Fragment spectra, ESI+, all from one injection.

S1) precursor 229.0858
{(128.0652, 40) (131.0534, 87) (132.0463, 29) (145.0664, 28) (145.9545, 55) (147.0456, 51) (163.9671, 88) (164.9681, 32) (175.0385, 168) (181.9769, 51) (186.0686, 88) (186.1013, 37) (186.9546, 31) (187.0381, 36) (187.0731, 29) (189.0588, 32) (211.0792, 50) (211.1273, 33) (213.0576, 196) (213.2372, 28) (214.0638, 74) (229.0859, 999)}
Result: The ion is C14H13O3+. RT 695 s.

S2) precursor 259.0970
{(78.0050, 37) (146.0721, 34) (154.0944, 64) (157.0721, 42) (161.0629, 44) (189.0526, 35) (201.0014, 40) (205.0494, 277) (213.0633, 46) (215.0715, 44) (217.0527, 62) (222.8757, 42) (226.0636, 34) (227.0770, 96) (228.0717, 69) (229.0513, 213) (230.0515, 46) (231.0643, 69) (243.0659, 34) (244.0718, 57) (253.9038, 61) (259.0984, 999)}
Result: Likely formula C15H14O4 ([M+H]+, ion C15H15O4+). RT 700 s.

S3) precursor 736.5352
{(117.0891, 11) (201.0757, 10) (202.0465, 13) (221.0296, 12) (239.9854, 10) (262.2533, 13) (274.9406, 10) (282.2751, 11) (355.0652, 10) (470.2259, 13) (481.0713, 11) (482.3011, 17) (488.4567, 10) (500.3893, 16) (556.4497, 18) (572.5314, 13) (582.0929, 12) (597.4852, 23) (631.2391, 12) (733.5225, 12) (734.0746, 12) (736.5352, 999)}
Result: Ion formula probably C40H75NNaO9+. This scan alone may not settle the call. RT 700 s.

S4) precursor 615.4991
{(109.1022, 60)(C8H13+) (121.1009, 78)(C9H13+) (131.0882, 37) (161.1364, 31) (173.1330, 54)(C13H17+) (175.1492, 34)(C13H19+) (241.1810, 28)(C14H25O3+) (243.1786, 55) (261.2222, 155)(C18H29O+) (263.2370, 34)(C18H31O+) (273.1918, 32) (335.2617, 124) (337.2755, 219)(C21H37O3+) (338.2801, 80) (339.2999, 29) (474.3703, 29) (523.4492, 33)(C36H59O2+ (loss of C3H8O3)) (531.3958, 32) (597.4844, 90)(C39H65O4+ (loss of H2O)) (598.4965, 83) (613.3450, 27) (615.4996, 999)(C39H67O5+ precursor)}
Result: Ion formula probably C39H67O5+. RT 701 s.

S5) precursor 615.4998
{(81.0702, 49)(C6H9+) (109.1032, 42) (121.1000, 52)(C9H13+) (123.1172, 65)(C9H15+) (149.1329, 65)(C11H17+) (159.1190, 40) (161.1297, 41) (175.1320, 43)(C9H19O3+) (187.1498, 36) (189.1671, 36) (209.1587, 41) (243.2098, 58)(C18H27+) (261.2223, 116)(C18H29O+) (279.2308, 36)(C18H31O2+) (335.2580, 277)(C21H35O3+) (336.2636, 56) (337.2740, 76)(C21H37O3+) (338.2702, 48) (550.2827, 41) (597.4918, 187)(C39H65O4+ (loss of H2O)) (598.4995, 43) (615.4994, 999)(C39H67O5+ precursor)}
Result: Likely formula C39H66O5 ([M+H]+, ion C39H67O5+). Likely class: Glycerolipids. RT 702 s.

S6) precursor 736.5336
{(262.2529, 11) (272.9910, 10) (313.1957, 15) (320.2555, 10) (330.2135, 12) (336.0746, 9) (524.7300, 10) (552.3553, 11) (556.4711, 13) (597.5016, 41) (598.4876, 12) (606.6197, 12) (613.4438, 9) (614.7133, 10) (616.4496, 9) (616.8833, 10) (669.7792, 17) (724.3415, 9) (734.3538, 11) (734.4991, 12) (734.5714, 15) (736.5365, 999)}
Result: Ion formula probably C40H75NNaO9+. This scan alone may not settle the call. RT 704 s.

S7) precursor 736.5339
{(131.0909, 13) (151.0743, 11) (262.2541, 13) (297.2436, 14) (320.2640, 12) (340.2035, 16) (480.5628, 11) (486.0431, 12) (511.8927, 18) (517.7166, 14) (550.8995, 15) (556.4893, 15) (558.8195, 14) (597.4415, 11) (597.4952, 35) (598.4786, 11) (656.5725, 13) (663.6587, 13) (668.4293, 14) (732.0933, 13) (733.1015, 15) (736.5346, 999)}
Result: Ion formula probably C40H75NNaO9+. This scan alone may not settle the call. RT 705 s.

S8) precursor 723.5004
{(83.0855, 108)(C6H11+) (103.0410, 68) (123.1165, 93)(C9H15+) (135.1143, 57) (148.9963, 106) (161.1337, 140)(C12H17+) (245.2263, 74)(C18H29+) (263.2466, 70) (271.2274, 89)(C16H31O3+) (337.2754, 108)(C21H37O3+) (511.7267, 72) (576.5060, 72) (595.4723, 87) (597.4424, 163)(C38H62O3P+) (597.4893, 999) (598.4937, 557) (599.5037, 211)(C39H67O4+) (601.5209, 152)(C39H69O4+) (603.5404, 93) (720.4814, 70) (721.4809, 89) (723.4973, 131)(C41H72O8P+ precursor)}
Result: Likely formula C41H71O8P ([M+H]+, ion C41H72O8P+). This scan alone may not settle the call. RT 706 s.
Chance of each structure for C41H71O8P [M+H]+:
- 0.26 CCC=CCC=CCC=CCCCCCCCC(=O)OC(COC(=O)CCCCCCCC=CCC=CCCCCC)COP(=O)(O)OCC
- 0.74 something else

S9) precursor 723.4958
{(81.0723, 63) (98.1005, 54) (107.0833, 71) (135.1203, 51) (148.9982, 137)(C4H6O4P+) (161.1387, 84) (239.2259, 42) (243.2115, 39) (261.2235, 67) (317.2552, 40) (335.2524, 48) (337.3004, 62) (379.2062, 44)(C28H27O+) (518.9464, 37) (545.9396, 46) (597.3983, 67) (597.4890, 999) (598.4906, 415) (599.5032, 346)(C39H67O4+) (600.5100, 91) (721.4805, 94) (723.4927, 126)(C41H72O8P+ precursor)}
Result: Likely formula C41H71O8P ([M+H]+, ion C41H72O8P+). Likely class: Glycerophospholipids. RT 709 s.
Chance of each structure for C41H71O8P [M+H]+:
- 0.30 CCC=CCC=CCC=CCCCCCCCC(=O)OC(COC(=O)CCCCCCCC=CCC=CCCCCC)COP(=O)(O)OCC
- 0.70 something else

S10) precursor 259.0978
{(90.9773, 39) (95.0501, 36)(C6H7O+) (162.0374, 26) (177.0617, 28) (185.0545, 28) (189.0539, 30)(C11H9O3+ (loss of C4H6O)) (189.1335, 30) (193.0504, 25)(C10H9O4+ (loss of C5H6)) (199.0770, 54) (202.1064, 25) (215.0769, 33) (217.0503, 66)(C12H9O4+ (loss of C3H6)) (217.0851, 25)(C13H13O3+ (loss of C2H2O)) (227.0732, 81) (229.0511, 284)(C13H9O4+ (loss of C2H6)) (236.8990, 32) (243.0602, 70) (244.0743, 28) (249.9007, 31) (252.9356, 26) (253.9157, 38) (259.0977, 999)(C15H15O4+ precursor)}
Result: Ion formula probably C15H15O4+. RT 710 s.
Chance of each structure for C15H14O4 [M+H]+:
- 0.08 5-Methoxyseselin, COc1cc2c(c3oc(=O)ccc13)C=CC(C)(C)O2
- 0.07 Xanthoxyletin, COc1c2c(cc3oc(=O)ccc13)OC(C)(C)C=C2
- 0.06 Alloxanthoxyletin, COc1cc2oc(=O)ccc2c2c1C=CC(C)(C)O2
- 0.05 4-methoxy-8,8-dimethylpyrano[2,3-f]chromen-2-one, COc1cc(=O)oc2c3c(ccc12)OC(C)(C)C=C3
- 0.74 something else

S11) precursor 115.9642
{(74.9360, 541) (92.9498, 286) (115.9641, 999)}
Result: Reads as inorganic or metal-containing ion. This scan alone may not settle the call. RT 710 s.

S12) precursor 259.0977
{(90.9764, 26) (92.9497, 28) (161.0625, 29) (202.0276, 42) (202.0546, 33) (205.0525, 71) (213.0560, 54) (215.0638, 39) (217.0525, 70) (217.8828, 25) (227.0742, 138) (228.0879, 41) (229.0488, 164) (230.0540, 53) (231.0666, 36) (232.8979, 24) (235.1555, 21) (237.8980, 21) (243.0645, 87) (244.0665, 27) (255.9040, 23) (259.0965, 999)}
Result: Likely formula C15H14O4 ([M+H]+, ion C15H15O4+). RT 712 s.

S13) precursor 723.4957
{(81.0695, 66)(C6H9+) (95.0855, 60)(C7H11+) (121.1040, 42) (123.1156, 46)(C9H15+) (124.1237, 46) (145.1009, 41)(C11H13+) (148.9969, 190) (164.1116, 39) (165.1652, 45) (183.0436, 47)(C12H7O2+) (190.9034, 43) (335.2630, 41) (596.4293, 39) (596.4779, 62) (597.3950, 60)(C33H58O7P+) (597.4887, 999) (598.4935, 486) (599.4952, 273) (600.5208, 48) (710.4139, 41) (721.4937, 106) (723.5043, 138)}
Result: Likely formula C41H71O8P ([M+H]+, ion C41H72O8P+). RT 713 s.
Chance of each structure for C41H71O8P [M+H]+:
- 0.07 CCC=CCC=CCC=CCC=CCCCCCCCCC(=O)OC(COC(=O)CCCCCCCC=CCCCC)COP(=O)(O)OCC
- 0.06 CCC=CCC=CCC=CCC=CCCCCCCC(=O)OC(COC(=O)CCCCCCCC=CCCCCCC)COP(=O)(O)OCC
- 0.06 CCC=CCC=CCC=CCCCCCC(=O)OC(COC(=O)CCCCCCCCCC=CCC=CCCCCC)COP(=O)(O)OCC
- 0.06 CCC=CCC=CCC=CCCCCCCCCCC(=O)OC(COC(=O)CCCCCCCC=CCC=CCCC)COP(=O)(O)OCC
- 0.06 CCC=CCC=CCC=CCCCCCCCC(=O)OC(COC(=O)CCCCCCCC=CCC=CCCCCC)COP(=O)(O)OCC
- 0.69 something else

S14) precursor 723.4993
{(81.0703, 38) (93.0674, 42) (121.1045, 47) (147.1185, 58) (148.9916, 83) (149.1316, 70)(C11H17+) (161.1356, 37) (183.0426, 47) (263.2425, 39) (276.2711, 39) (337.2773, 99) (443.2706, 59) (595.4679, 48) (597.4886, 999) (598.4960, 432) (599.5041, 297)(C39H67O4+) (600.5209, 108) (601.5231, 41) (720.4731, 49) (720.5386, 47) (721.4741, 127) (723.5045, 90)}
Result: Ion formula probably C41H72O8P+. RT 714 s.
Chance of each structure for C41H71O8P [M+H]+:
- 0.10 CCC=CCC=CCC=CCCCCCCCC(=O)OC(COC(=O)CCCCCCCC=CCC=CCCCCC)COP(=O)(O)OCC
- 0.09 CCC=CCC=CCC=CCC=CCCCCCCCCC(=O)OC(COC(=O)CCCCCCCC=CCCCC)COP(=O)(O)OCC
- 0.08 CCC=CCC=CCC=CCCCCCC(=O)OC(COC(=O)CCCCCCCCCC=CCC=CCCCCC)COP(=O)(O)OCC
- 0.08 CCC=CCC=CCC=CCCCCCCCCCC(=O)OC(COC(=O)CCCCCCCC=CCC=CCCC)COP(=O)(O)OCC
- 0.07 CCC=CCC=CCC=CCC=CCCCCCCC(=O)OC(COC(=O)CCCCCCCC=CCCCCCC)COP(=O)(O)OCC
- 0.58 something else

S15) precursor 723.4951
{(87.0425, 57) (107.0895, 112) (121.1012, 57)(C9H13+) (123.1177, 72)(C9H15+) (133.1060, 59) (137.1336, 48)(C10H17+) (183.0418, 155)(C5H12O5P+) (201.0531, 97) (445.2642, 55) (460.3668, 47) (546.6394, 47) (548.4958, 48) (573.4789, 51) (578.5519, 47) (595.4805, 86)(C36H68O4P+) (597.4858, 999) (598.3646, 49) (598.4917, 469) (599.5022, 246)(C39H67O4+) (600.5049, 106) (721.4476, 52) (723.4973, 114)(C41H72O8P+ precursor)}
Result: Likely formula C41H71O8P ([M+H]+, ion C41H72O8P+). Likely class: Glycerophospholipids. RT 716 s.
Chance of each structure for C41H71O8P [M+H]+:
- 0.07 CCC=CCC=CCC=CCC=CCCCCCCC(=O)OC(COC(=O)CCCCCCCC=CCCCCCC)COP(=O)(O)OCC
- 0.07 CCC=CCC=CCC=CCC=CCCCCC(=O)OC(COC(=O)CCCCCCCC=CCCCCCCCC)COP(=O)(O)OCC
- 0.06 CCC=CCC=CCC=CCCCCCCCCCC(=O)OC(COC(=O)CCCCCCCC=CCC=CCCC)COP(=O)(O)OCC
- 0.06 CCC=CCC=CCC=CCC=CCCCCCCCCC(=O)OC(COC(=O)CCCCCCCC=CCCCC)COP(=O)(O)OCC
- 0.06 CCC=CCC=CCC=CCCCCCC(=O)OC(COC(=O)CCCCCCCCCC=CCC=CCCCCC)COP(=O)(O)OCC
- 0.68 something else

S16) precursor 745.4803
{(110.9659, 63) (123.1037, 61) (148.9982, 487) (181.1562, 59)(C10H22NaO+) (184.0830, 63) (187.8720, 59) (243.2182, 71) (294.1505, 100) (311.2510, 65) (339.2867, 57) (393.2740, 59) (427.3160, 59) (461.7574, 71) (514.1082, 61) (577.5262, 57)(C39H70NaO+) (597.4850, 102) (599.5146, 153) (600.5077, 65) (619.4824, 202) (620.4712, 90) (621.5017, 71) (745.4800, 999)(C41H71NaO8P+ precursor)}
Result: Likely formula C41H71O8P ([M+Na]+, ion C41H71NaO8P+). This ion alone may not settle the call. RT 718 s.

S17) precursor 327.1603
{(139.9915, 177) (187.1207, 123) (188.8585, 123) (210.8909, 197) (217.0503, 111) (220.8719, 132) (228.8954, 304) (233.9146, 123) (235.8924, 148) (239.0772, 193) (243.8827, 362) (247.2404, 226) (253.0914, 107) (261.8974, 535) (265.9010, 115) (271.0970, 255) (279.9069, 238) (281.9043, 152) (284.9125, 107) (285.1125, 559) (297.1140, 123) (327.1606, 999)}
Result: Ion formula probably C20H23O4+. This scan alone may not settle the call. Much of the strong signal is not assigned to this ion. RT 721 s.

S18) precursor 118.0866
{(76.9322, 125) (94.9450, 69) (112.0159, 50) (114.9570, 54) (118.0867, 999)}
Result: Ion formula probably C5H12NO2+. RT 724 s.

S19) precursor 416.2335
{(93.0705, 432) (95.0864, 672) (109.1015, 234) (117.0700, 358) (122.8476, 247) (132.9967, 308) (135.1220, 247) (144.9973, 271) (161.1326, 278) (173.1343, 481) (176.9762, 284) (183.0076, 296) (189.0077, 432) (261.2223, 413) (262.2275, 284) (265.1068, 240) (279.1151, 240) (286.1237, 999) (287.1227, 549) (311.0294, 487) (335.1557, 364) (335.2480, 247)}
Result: Small ions: 161.1326 C12H17+, 117.0700 C9H9+, 109.1015 C8H13+, 95.0864 C7H11+, 93.0705 C7H9+. Formula: undetermined. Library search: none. RT 724 s.

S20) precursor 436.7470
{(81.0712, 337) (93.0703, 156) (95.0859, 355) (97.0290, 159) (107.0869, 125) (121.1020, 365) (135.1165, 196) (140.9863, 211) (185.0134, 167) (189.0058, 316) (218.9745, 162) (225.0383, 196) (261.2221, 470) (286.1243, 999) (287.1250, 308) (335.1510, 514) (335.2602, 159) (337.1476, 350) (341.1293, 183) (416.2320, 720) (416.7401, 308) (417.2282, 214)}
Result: Neutral losses: HF to 416.7401. Small ions: 135.1165 C10H15+, 121.1020 C9H13+, 95.0859 C7H11+, 93.0703 C7H9+, 81.0712 C6H9+. Formula: undetermined. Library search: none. RT 725 s.

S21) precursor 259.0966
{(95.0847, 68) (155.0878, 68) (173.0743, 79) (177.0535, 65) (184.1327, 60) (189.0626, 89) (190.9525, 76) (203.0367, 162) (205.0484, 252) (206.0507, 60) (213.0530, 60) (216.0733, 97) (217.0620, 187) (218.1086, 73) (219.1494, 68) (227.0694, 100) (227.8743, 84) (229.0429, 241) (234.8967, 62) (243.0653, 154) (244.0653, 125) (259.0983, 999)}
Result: Ion formula probably C15H15O4+. RT 727 s.

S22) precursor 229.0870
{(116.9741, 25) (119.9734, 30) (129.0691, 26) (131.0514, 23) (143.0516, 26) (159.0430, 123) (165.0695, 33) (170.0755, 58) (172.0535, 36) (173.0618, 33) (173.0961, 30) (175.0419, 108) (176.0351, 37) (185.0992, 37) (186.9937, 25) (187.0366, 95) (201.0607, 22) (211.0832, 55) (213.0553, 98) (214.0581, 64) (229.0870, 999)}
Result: Likely formula C14H12O3 ([M+H]+, ion C14H13O3+). RT 729 s.

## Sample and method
Species: Citrus sinensis
MS platform: maXis 4G
Preparation in this study: Ethanol extraction of leaf, budwood and root tissue; LC-MS/MS on a Bruker maXis 4G qTOF; ethanol blanks run on plates.
Genotype: rootstock Swingle
Health: Survivor
Extract: ethanol
Disease rating: 1.5
Setting: orchard grove
Strain: Hamlin scion
Material: Leaf
Project: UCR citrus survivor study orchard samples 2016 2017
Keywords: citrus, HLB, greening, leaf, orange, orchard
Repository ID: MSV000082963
